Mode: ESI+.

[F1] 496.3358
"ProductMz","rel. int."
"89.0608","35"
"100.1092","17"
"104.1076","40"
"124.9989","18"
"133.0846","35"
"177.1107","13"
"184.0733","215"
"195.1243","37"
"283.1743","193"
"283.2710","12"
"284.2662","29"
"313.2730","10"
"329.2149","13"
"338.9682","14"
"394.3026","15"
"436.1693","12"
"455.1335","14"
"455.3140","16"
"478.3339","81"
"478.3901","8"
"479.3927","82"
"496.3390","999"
Composition C24H51NO7P+; not identified further. Possibly formed in the source. Retention time: 3.0 min.

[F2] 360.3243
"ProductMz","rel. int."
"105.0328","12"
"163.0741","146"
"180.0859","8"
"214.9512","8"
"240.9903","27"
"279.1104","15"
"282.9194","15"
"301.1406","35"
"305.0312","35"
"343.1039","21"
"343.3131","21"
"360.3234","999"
Composition C22H43NNaO+; not identified further. Another ion of the same compound would help confirm this. Retention time: 4.6 min.

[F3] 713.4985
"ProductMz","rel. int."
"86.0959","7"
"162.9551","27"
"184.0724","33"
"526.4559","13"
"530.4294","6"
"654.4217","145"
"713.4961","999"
Precursor loses C3H9N to 654.4217. Small ions: 86.0959 C5H12N+. Retention time: 5.3 min.

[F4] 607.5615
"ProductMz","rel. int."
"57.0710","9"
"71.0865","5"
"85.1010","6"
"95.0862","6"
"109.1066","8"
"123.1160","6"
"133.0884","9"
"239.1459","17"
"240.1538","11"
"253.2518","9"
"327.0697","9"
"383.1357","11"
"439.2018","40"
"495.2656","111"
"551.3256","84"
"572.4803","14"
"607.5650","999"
Small ions: 95.0862 C7H11+, 85.1010 C6H13+, 57.0710 C4H9+. Retention time: 6.9 min.

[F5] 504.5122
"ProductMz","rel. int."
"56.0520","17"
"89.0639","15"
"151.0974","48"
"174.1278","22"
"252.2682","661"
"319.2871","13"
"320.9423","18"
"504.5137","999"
Tentative formulas, best first: C34H66NO+ 0.40. Retention time: 7.2 min.

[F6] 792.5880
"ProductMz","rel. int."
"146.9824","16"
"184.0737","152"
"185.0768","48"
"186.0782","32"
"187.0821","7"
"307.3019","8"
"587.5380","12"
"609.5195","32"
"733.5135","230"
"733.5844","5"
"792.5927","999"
Precursor loses C3H9N to 733.5135. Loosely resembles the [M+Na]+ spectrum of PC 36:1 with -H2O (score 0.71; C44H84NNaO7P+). Retention time: 7.4 min.

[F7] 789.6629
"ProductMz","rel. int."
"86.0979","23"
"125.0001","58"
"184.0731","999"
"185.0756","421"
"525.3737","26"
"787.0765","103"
Tentatively the lipid SM 39:2;O2 (C44H87N2O6P, [M+NH4]+). The selected precursor is its M+1 isotope peak. Estimated probability 0.61. Retention time: 7.5 min.

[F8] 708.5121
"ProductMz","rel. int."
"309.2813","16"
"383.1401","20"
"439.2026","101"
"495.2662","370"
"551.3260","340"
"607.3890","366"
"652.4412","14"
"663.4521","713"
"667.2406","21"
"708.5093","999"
Precursor loses C2H7N to 663.4521. Tentative formulas, best first: C37H76NO7P2+ 0.09. Retention time: 7.6 min.

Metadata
Organism: Ovis aries
Run details: dose: low; material: plasma; treatment: gestational BPA
Data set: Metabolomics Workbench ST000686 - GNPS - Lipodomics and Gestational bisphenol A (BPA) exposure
